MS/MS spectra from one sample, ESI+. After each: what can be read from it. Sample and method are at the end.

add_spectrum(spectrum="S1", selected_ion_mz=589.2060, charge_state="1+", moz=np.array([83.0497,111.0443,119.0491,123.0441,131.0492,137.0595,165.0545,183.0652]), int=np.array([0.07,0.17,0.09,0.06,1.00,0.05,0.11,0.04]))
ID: Candidate ion formulas, none certain: C33H33O10+ (100% of fragment height). If right, neutral C33H32O10, [M+H]+. If C33H33O10+: fragments: 183.0652 C9H11O4+, 165.0545 C9H9O3+, 137.0595 C8H9O2+, 123.0441 C7H7O2+, 119.0491 C8H7O+, 111.0443 C6H7O2+, 83.0497 C5H7O+. Observed at 7.2 min.

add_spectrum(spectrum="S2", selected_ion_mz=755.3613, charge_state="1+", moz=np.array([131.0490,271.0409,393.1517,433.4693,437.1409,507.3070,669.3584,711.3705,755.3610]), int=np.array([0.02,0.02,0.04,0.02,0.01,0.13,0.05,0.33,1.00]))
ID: C39H56NaO13+; most likely C39H56O13 as [M+Na]+. No structure assigned. Observed at 6.9 min.
Fragment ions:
755.3610 precursor
711.3705 C38H56NaO11+ (CO2 lost)
507.3070 C30H44NaO5+
437.1409 C19H26NaO10+
393.1517 C18H26NaO8+
Chance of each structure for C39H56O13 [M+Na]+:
CC(C)=CC1CC(C)(O)C2C(CC3(C)C4CC=C5C(CC(OC6OC(COC(=O)CC(=O)O)C(O)C(O)C6O)C(=O)C5(C)C)C4(C)C(=O)CC23C)O1 (in silico) (12%)
not listed (88%)

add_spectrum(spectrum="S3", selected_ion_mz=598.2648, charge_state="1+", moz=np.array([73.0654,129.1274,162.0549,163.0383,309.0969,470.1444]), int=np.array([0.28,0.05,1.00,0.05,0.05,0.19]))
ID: Candidate ion formulas, none certain: C32H40NO10+ (93% of fragment height). If C32H40NO10+: assigned ions: 470.1444 C24H24NO9+, 309.0969 C15H17O7+, 162.0549 C9H8NO2+, 129.1274 C8H17O+, 73.0654 C4H9O+. Observed at 7.1 min.

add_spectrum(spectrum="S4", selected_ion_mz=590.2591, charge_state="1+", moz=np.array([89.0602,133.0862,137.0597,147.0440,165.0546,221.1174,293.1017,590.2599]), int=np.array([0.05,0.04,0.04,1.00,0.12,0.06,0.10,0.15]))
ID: Tentative composition C30H40NO11+. Observed at 7.3 min.
Fragment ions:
590.2599 precursor
293.1017 C15H17O6+
221.1174 C13H17O3+
165.0546 C9H9O3+
147.0440 C9H7O2+
137.0597 C8H9O2+
133.0862 C6H13O3+
89.0602 C4H9O2+

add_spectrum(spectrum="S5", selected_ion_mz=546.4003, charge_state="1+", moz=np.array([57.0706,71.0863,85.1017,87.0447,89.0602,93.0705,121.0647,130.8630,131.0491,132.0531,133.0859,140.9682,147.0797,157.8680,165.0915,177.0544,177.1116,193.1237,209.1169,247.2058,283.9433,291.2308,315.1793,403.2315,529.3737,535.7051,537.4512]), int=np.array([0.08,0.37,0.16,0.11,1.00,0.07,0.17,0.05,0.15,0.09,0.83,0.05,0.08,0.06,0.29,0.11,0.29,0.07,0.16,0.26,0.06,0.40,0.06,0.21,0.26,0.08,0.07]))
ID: Tentatively CCCCCCCCCc1ccc(OCCOCCOCCOCCOCCOCCOCCO)cc1 or a related isomer (C29H52O8, [M+NH4]+). Likely class: Benzene and substituted derivatives. Observed at 7.3 min.
Fragment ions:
529.3737 C29H53O8+ (NH3 lost)
403.2315 C20H35O8+
315.1793 C16H27O6+
247.2058 C17H27O+
209.1169 C12H17O3+
177.0544 C10H9O3+
165.0915 C10H13O2+
121.0647 C8H9O+
93.0705 C7H9+
87.0447 C4H7O2+
85.1017 C6H13+
71.0863 C5H11+
57.0706 C4H9+
Chance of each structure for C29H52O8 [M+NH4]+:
CCCCCCCCCc1ccc(OCCOCCOCCOCCOCCOCCOCCO)cc1 (21%)
CCCCCCC(C)(C)c1ccc(OCCOCCOCCOCCOCCOCCOCCO)cc1 (18%)
not listed (61%)

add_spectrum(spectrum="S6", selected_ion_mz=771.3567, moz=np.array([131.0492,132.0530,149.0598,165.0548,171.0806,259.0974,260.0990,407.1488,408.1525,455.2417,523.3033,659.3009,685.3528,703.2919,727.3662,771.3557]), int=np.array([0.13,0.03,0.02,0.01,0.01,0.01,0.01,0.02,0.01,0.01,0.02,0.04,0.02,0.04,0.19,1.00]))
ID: Tentative composition C39H56NaO14+. Observed at 7.2 min.
Fragment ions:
771.3557 precursor
727.3662 C38H56NaO12+ (CO2 lost)
703.2919 C34H48NaO14+ (C5H8 lost)
523.3033 C30H44NaO6+
259.0974 C15H15O4+
171.0806 C12H11O+
165.0548 C9H9O3+
149.0598 C9H9O2+

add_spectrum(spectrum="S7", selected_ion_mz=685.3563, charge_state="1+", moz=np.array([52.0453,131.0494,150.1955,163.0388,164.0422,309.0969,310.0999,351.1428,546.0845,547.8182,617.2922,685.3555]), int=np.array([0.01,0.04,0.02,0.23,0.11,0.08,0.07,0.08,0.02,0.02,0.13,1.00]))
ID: C36H54NaO11+; most likely C36H54O11 as [M+Na]+. No structure assigned. Likely class: Steroids and steroid derivatives. Observed at 7.0 min.
Fragment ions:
685.3555 precursor
617.2922 C31H46NaO11+ (C5H8 lost)
310.0999 C22H14O2+•
309.0969 C15H17O7+
163.0388 C9H7O3+

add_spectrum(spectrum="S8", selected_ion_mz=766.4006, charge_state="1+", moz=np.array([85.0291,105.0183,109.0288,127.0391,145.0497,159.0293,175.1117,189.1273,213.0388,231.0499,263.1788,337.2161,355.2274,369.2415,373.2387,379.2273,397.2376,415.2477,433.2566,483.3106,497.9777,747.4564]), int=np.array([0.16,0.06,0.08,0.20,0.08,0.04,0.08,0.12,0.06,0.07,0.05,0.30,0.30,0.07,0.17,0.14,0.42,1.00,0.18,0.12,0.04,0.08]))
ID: Fragments with one fitting formula: 109.0288 C6H5O2+, 105.0183 C3H5O4+, 85.0291 C4H5O2+. Observed at 7.2 min.

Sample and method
Organism: Veronicastrum virginicum
MS platform: Orbitrap Fusion
This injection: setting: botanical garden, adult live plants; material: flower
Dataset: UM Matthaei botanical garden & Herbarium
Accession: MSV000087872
